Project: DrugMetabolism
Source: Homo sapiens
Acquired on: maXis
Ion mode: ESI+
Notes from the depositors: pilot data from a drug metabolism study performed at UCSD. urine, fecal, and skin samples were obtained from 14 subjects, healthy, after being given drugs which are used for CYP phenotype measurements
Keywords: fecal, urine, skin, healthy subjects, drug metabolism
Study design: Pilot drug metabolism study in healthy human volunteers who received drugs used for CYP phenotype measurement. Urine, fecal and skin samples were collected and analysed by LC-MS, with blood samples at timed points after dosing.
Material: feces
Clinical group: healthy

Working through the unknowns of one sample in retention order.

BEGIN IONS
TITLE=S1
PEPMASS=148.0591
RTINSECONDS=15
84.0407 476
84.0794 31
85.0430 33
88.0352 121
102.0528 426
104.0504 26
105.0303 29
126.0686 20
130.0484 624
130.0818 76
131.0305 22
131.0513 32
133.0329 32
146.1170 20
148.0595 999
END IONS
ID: [M+H]+ of C5H9NO4, probably glutamic acid, NC(CCC(=O)O)C(=O)O. A better scan would help confirm this.
Peaks:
  102.0528 = C4H8NO2+ loss of CH2O2
  130.0484 = C5H8NO3+ loss of H2O
  148.0595 = C5H10NO4+ (precursor)
Ranked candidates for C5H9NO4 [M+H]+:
  0.87 glutamic acid, NC(CCC(=O)O)C(=O)O
  0.13 not listed

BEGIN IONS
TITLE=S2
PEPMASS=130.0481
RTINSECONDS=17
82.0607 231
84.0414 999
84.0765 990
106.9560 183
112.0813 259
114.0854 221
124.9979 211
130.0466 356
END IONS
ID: Composition C3H9NNaO3+; not identified further. A better scan would help confirm this.

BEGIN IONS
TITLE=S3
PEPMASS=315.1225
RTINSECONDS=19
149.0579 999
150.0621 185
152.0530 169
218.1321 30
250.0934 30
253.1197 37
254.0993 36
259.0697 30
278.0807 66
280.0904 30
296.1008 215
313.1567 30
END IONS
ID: [M+H]+ of C18H18O5, probably Diethylene glycol dibenzoate, O=C(OCCOCCOC(=O)c1ccccc1)c1ccccc1. A better scan would help confirm this.
Peaks:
  149.0579 = C9H9O2+ (piece *CCOC(=O)c1ccccc1)
Ranked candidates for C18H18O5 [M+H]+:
  0.83 Diethylene glycol dibenzoate, O=C(OCCOCCOC(=O)c1ccccc1)c1ccccc1
  0.17 not listed
